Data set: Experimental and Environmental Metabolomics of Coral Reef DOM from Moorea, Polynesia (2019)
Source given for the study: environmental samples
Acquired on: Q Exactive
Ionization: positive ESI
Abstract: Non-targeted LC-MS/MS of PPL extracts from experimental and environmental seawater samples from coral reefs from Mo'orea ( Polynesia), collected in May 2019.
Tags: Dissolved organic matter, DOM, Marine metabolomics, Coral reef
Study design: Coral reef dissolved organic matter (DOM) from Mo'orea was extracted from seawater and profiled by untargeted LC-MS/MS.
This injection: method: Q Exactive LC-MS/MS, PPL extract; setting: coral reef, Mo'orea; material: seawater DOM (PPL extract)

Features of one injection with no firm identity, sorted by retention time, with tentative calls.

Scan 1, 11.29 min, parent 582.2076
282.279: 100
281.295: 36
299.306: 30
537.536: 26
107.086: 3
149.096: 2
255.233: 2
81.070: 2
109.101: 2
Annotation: Reads as siloxane background ion. This scan alone may not settle the call. (p = 0.93)

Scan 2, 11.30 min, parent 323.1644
249.091: 100 (C17H13O2+ loss of C4H10O)
161.096: 85 (C11H13O+)
159.044: 59 (C10H7O2+)
267.102: 59 (C17H15O3+ loss of C4H8)
221.096: 18 (C16H13O+)
135.044: 17 (C8H7O2+)
323.166: 12 (C21H23O3+ precursor)
109.101: 11 (C8H13+)
273.258: 11
95.086: 11 (C7H11+)
81.070: 9 (C6H9+)
123.117: 7 (C9H15+)
121.101: 7 (C9H13+)
135.117: 6 (C10H15+)
163.148: 6
149.133: 6 (C11H17+)
107.086: 6 (C8H11+)
177.164: 5
Annotation: Tentative composition C21H23O3+. (p = 0.78)

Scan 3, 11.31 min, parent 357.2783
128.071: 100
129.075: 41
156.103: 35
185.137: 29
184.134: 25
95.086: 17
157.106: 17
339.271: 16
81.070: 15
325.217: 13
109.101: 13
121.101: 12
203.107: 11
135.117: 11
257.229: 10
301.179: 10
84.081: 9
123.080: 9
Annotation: Tentative composition C24H37O2+. This scan alone may not settle the call.

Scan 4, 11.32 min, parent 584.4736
89.060: 100 (C4H9O2+)
133.086: 72 (C6H13O3+)
371.228: 37 (C16H35O9+)
177.112: 21 (C8H17O4+)
283.176: 4 (C12H27O7+)
87.044: 4
327.202: 3
221.138: 3
Annotation: [M+NH4]+ of C30H62O9; a weak lead is CCCCCCCCCCCCCCOCCOCCOCCOCCOCCOCCOCCOCCO or something close to it. Class: Organooxygen compounds. (p = 0.60).
Candidates for C30H62O9 [M+NH4]+, with the chance of each: 0.60 CCCCCCCCCCCCCCOCCOCCOCCOCCOCCOCCOCCOCCO; 0.40 something else

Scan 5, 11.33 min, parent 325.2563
325.256: 100 (C20H37OS+ precursor)
95.086: 12 (C7H11+)
81.070: 11 (C6H9+)
109.101: 11 (C8H13+)
123.117: 7 (C9H15+)
83.086: 5 (C6H11+)
135.117: 4 (C10H15+)
149.133: 4 (C11H17+)
275.274: 4 (C20H35+ loss of H2OS)
97.101: 4 (C7H13+)
121.101: 4 (C9H13+)
137.133: 4 (C10H17+)
171.138: 3
161.133: 3 (C12H17+)
163.148: 3 (C12H19+)
107.086: 3 (C8H11+)
111.117: 2 (C8H15+)
93.070: 2 (C7H9+)
Annotation: Tentative composition C20H37OS+. (p = 0.53)

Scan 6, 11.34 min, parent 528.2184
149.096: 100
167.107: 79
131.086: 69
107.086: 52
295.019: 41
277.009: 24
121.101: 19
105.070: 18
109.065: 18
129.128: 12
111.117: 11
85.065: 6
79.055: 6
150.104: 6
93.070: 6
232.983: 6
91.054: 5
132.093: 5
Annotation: Small ions: 167.107 C10H15O2+, 149.096 C10H13O+, 131.086 C10H11+, 129.128 C8H17O+, 121.101 C9H13+, 111.117 C8H15+, 109.065 C7H9O+, 107.086 C8H11+, 105.070 C8H9+, 93.070 C7H9+, 91.054 C7H7+, 85.065 C5H9O+, 79.055 C6H7+. Formula candidates: C25H39NO7PS+, score 0.12. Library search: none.

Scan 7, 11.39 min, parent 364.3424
151.097: 100 (C6H15O4+)
89.060: 80
332.267: 38
133.086: 14
304.272: 11
107.070: 4 (C4H11O3+)
85.101: 3
228.196: 3
81.070: 2
119.086: 2
331.264: 2
121.101: 2
346.253: 2
175.149: 2
95.085: 2
Annotation: Ion C20H46NO4+, likely [M+NH4]+ of C20H42O4; structure open. Class: Organooxygen compounds. (p = 0.86).
Candidates for C20H42O4 [M+NH4]+, with the chance of each: 0.46 2-[2-(2-tetradecoxyethoxy)ethoxy]ethanol, CCCCCCCCCCCCCCOCCOCCOCCO; 0.09 2-[2-(2-tetradecan-2-yloxyethoxy)ethoxy]ethanol, CCCCCCCCCCCCC(C)OCCOCCOCCO; 0.45 something else

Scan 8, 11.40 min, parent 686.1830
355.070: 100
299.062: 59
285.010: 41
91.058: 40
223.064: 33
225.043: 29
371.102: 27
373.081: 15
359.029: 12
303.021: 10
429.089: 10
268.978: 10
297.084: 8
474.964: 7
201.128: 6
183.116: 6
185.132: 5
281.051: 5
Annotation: Reads as siloxane background ion. (p = 0.95)

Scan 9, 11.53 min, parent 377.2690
261.185: 100 (C17H25O2+)
345.243: 38 (C22H33O3+ loss of CH4O)
191.107: 31 (C12H15O2+)
135.117: 21 (C10H15+)
377.267: 20 (C23H37O4+ precursor)
231.159: 20 (C12H23O4+)
153.128: 12 (C10H17O+)
85.066: 12
203.143: 7 (C14H19O+)
97.066: 5
317.248: 5 (C21H33O2+ loss of C2H4O2)
107.087: 5
163.112: 5 (C11H15O+)
93.071: 5
177.128: 4 (C12H17O+)
95.087: 4
81.072: 4
293.213: 3
Annotation: Ion C23H37O4+, likely [M+H]+ of C23H36O4; structure open. (p = 0.89)

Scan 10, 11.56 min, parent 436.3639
87.044: 100 (C4H7O2+)
163.097: 69 (C7H15O4+)
89.060: 33
103.076: 28 (C5H11O2+)
172.134: 25 (C9H18NO2+)
154.123: 16 (C9H16NO+)
77.060: 13 (C3H9O2+)
95.086: 10 (C7H11+)
133.086: 10
85.102: 9 (C6H13+)
109.102: 9 (C8H13+)
363.271: 8
195.123: 8 (C8H19O5+)
81.070: 7 (C6H9+)
93.070: 6 (C7H9+)
391.218: 5
353.323: 5
330.242: 5
Annotation: Tentative composition C23H50NO6+. (p = 0.54)

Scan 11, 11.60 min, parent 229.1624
229.162: 100 (C13H25OS+ precursor)
147.067: 10
109.101: 10 (C8H13+)
95.086: 10 (C7H11+)
81.070: 9 (C6H9+)
97.101: 8 (C7H13+)
188.107: 7
123.117: 6 (C9H15+)
83.086: 6 (C6H11+)
106.040: 4
77.006: 3 (C2H5OS+)
187.098: 3
188.090: 3
91.021: 3 (C3H7OS+)
179.180: 2 (C13H23+ loss of H2OS)
105.037: 2 (C4H9OS+)
211.128: 2
111.117: 2 (C8H15+)
Annotation: Tentative composition C13H25OS+. This spectrum alone may not be enough to confirm it. (p = 0.79)

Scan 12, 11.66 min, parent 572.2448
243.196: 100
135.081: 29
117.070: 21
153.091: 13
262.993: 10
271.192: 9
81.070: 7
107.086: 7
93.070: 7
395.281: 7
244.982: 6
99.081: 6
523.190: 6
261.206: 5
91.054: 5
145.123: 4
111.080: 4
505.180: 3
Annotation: Small ions: 153.091 C9H13O2+, 135.081 C9H11O+, 117.070 C9H9+, 107.086 C8H11+, 99.081 C6H11O+, 93.070 C7H9+, 81.070 C6H9+. No formula scored well. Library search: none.

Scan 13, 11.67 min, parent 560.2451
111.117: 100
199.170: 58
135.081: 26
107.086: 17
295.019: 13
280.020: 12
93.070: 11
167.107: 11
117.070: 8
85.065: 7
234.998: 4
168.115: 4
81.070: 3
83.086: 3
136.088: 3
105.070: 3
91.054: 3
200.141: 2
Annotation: Formula candidates: C24H38N3O12+, score 0.64. Top candidate: [M+H]+ of C24H37N3O12. Under C24H38N3O12+: peaks explained: 295.019 C11H7N2O8+, 280.020 C10H6N3O7+, 199.170 C12H23O2+, 167.107 C10H15O2+, 135.081 C9H11O+, 117.070 C9H9+, 111.117 C8H15+, 107.086 C8H11+, 93.070 C7H9+, 85.065 C5H9O+. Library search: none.

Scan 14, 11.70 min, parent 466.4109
89.060: 100
133.086: 50
449.384: 23 (C25H53O6+ loss of NH3)
239.149: 23 (C10H23O6+)
267.138: 15
85.102: 15 (C6H13+)
177.112: 10
161.060: 5
97.101: 5 (C7H13+)
151.097: 4
195.123: 4
83.086: 3
299.294: 3
107.071: 3
111.117: 3
87.045: 2
Annotation: [M+NH4]+ of C25H52O6; a weak lead is CCCCCCCCCCCCCCCOCCOCCOCCOCCOCCO or something close to it. Class: Organooxygen compounds. (p = 0.53).
Candidates for C25H52O6 [M+NH4]+, with the chance of each: 0.53 CCCCCCCCCCCCCCCOCCOCCOCCOCCOCCO; 0.47 something else

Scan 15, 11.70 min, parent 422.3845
89.060: 100
195.123: 47 (C8H19O5+)
133.086: 44
405.358: 35 (C23H49O5+ loss of NH3)
85.101: 18 (C6H13+)
177.113: 9
107.071: 7 (C4H11O3+)
151.097: 7 (C6H15O4+)
97.101: 3
83.086: 3
299.295: 2
117.091: 2
99.117: 2
Annotation: [M+NH4]+ of C23H48O5; a weak lead is 2-[2-[2-(2-pentadecoxyethoxy)ethoxy]ethoxy]ethanol, CCCCCCCCCCCCCCCOCCOCCOCCOCCO or something close to it. (p = 0.52).
Candidates for C23H48O5 [M+NH4]+, with the chance of each: 0.52 2-[2-[2-(2-pentadecoxyethoxy)ethoxy]ethoxy]ethanol, CCCCCCCCCCCCCCCOCCOCCOCCOCCO; 0.48 something else

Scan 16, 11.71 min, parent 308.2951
95.086: 100 (C7H11+)
81.070: 84 (C6H9+)
291.269: 57 (C20H35O+ loss of NH3)
109.101: 57 (C8H13+)
273.259: 47 (C20H33+ loss of H2O + NH3)
83.086: 47 (C6H11+)
97.101: 46 (C7H13+)
308.291: 36
121.102: 29 (C9H13+)
123.117: 28 (C9H15+)
133.101: 27 (C10H13+)
147.117: 24 (C11H15+)
161.133: 21 (C12H17+)
135.117: 21 (C10H15+)
93.070: 20 (C7H9+)
107.086: 19 (C8H11+)
119.086: 19 (C9H11+)
114.091: 17 (C6H12NO+)
Annotation: A weak lead: FA 20:2 amide, C20H37NO, [M+H]+. (p = 0.50)

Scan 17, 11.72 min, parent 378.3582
89.060: 100
151.097: 75 (C6H15O4+)
133.086: 27
85.101: 22 (C6H13+)
361.332: 18 (C21H45O4+ loss of NH3)
129.018: 11
185.081: 6
107.071: 6 (C4H11O3+)
97.101: 4
83.086: 3
Annotation: [M+NH4]+ of C21H44O4; a weak lead is 2-[2-(2-pentadecoxyethoxy)ethoxy]ethanol, CCCCCCCCCCCCCCCOCCOCCOCCO or something close to it. (p = 0.66).
Candidates for C21H44O4 [M+NH4]+, with the chance of each: 0.66 2-[2-(2-pentadecoxyethoxy)ethoxy]ethanol, CCCCCCCCCCCCCCCOCCOCCOCCO; 0.34 something else

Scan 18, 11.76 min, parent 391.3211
149.024: 100
219.175: 71 (C15H23O+)
201.164: 65 (C15H21+)
81.070: 46 (C6H9+)
137.133: 39 (C10H17+)
237.185: 38 (C15H25O2+)
161.133: 26 (C12H17+)
95.086: 25 (C7H11+)
391.322: 15 (C25H43O3+ precursor)
255.195: 14 (C15H27O3+)
159.117: 12 (C12H15+)
109.101: 11 (C8H13+)
107.086: 11 (C8H11+)
119.086: 10 (C9H11+)
121.101: 9 (C9H13+)
145.101: 9 (C11H13+)
123.117: 9 (C9H15+)
175.149: 9 (C13H19+)
Annotation: Ion C25H43O3+, likely [M+H]+ of C25H42O3; structure open. (p = 0.95)

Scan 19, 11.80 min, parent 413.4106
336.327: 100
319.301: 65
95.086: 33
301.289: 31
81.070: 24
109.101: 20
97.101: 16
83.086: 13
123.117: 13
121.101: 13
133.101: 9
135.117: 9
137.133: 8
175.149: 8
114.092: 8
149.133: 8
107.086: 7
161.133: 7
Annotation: Small ions: 161.133 C12H17+, 149.133 C11H17+, 137.133 C10H17+, 135.117 C10H15+, 133.101 C10H13+, 123.117 C9H15+, 121.101 C9H13+, 114.092 C6H12NO+, 109.101 C8H13+, 107.086 C8H11+, 97.101 C7H13+, 95.086 C7H11+, 83.086 C6H11+, 81.070 C6H9+. Formula candidates: C25H53N2O2+, score 0.32. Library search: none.

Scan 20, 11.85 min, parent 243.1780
243.178: 100 (C14H27OS+ precursor)
220.120: 12
202.109: 11
95.086: 11 (C7H11+)
81.070: 10 (C6H9+)
109.101: 9 (C8H13+)
161.082: 8
97.101: 7 (C7H13+)
123.117: 7 (C9H15+)
179.093: 5
77.006: 4 (C2H5OS+)
83.086: 4 (C6H11+)
111.117: 4 (C8H15+)
137.133: 4 (C10H17+)
105.037: 2 (C4H9OS+)
91.021: 2 (C3H7OS+)
193.196: 2 (C14H25+ loss of H2OS)
133.068: 2 (C6H13OS+)
Annotation: Ion C14H27OS+, likely [M+H]+ of C14H26OS; structure open. This scan alone may not settle the call. (p = 0.73)

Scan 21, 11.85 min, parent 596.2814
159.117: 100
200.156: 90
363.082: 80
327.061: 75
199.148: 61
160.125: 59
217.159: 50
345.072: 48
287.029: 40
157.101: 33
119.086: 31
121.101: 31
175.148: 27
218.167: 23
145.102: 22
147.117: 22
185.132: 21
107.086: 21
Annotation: Small ions: 159.117 C12H15+, 157.101 C12H13+, 147.117 C11H15+, 145.102 C11H13+, 121.101 C9H13+, 119.086 C9H11+, 107.086 C8H11+. No formula scored well. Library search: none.

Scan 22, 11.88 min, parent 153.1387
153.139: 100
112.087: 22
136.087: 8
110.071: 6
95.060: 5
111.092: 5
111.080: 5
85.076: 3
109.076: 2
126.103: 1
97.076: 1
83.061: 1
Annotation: Tentative composition C9H17N2+. This spectrum alone may not be enough to confirm it.

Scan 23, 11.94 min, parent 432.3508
336.326: 100 (C22H42NO+ loss of C2H8O2S)
432.353: 81 (C24H50NO3S+ precursor)
368.353: 64 (C23H46NO2+ loss of CH4OS)
319.300: 60 (C22H39O+)
95.086: 43 (C7H11+)
81.070: 38 (C6H9+)
83.086: 36 (C6H11+)
97.101: 34 (C7H13+)
109.101: 28 (C8H13+)
301.288: 23 (C22H37+)
79.022: 20 (C2H7OS+)
123.117: 16 (C9H15+)
111.117: 14 (C8H15+)
121.101: 11 (C9H13+)
242.213: 10 (C14H28NO2+)
135.117: 10 (C10H15+)
137.133: 10 (C10H17+)
147.117: 10 (C11H15+)
Annotation: Tentative composition C24H50NO3S+. (p = 0.76)

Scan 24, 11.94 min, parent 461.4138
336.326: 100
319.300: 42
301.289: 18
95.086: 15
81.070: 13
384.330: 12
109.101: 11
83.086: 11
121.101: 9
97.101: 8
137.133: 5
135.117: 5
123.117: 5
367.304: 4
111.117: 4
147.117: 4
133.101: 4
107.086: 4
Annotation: Small ions: 137.133 C10H17+, 135.117 C10H15+, 121.101 C9H13+, 109.101 C8H13+, 97.101 C7H13+, 95.086 C7H11+, 83.086 C6H11+, 81.070 C6H9+. No formula scored well. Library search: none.

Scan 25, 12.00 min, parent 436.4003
89.060: 100
85.101: 46 (C6H13+)
133.086: 41
195.123: 39 (C8H19O5+)
436.398: 35 (C24H54NO5+ precursor)
419.374: 34 (C24H51O5+ loss of NH3)
172.170: 18 (C10H22NO+)
177.113: 10
151.096: 9 (C6H15O4+)
172.133: 9 (C9H18NO2+)
97.101: 8 (C7H13+)
95.086: 8 (C7H11+)
117.091: 8 (C6H13O2+)
107.071: 7 (C4H11O3+)
83.086: 6 (C6H11+)
111.117: 5 (C8H15+)
Annotation: [M+NH4]+ of C24H50O5; probably 2-[2-[2-(2-hexadecoxyethoxy)ethoxy]ethoxy]ethanol, CCCCCCCCCCCCCCCCOCCOCCOCCOCCO or a near isomer. Class: Organooxygen compounds. (p = 0.72).
Candidates for C24H50O5 [M+NH4]+, with the chance of each: 0.72 2-[2-[2-(2-hexadecoxyethoxy)ethoxy]ethoxy]ethanol, CCCCCCCCCCCCCCCCOCCOCCOCCOCCO; 0.28 something else
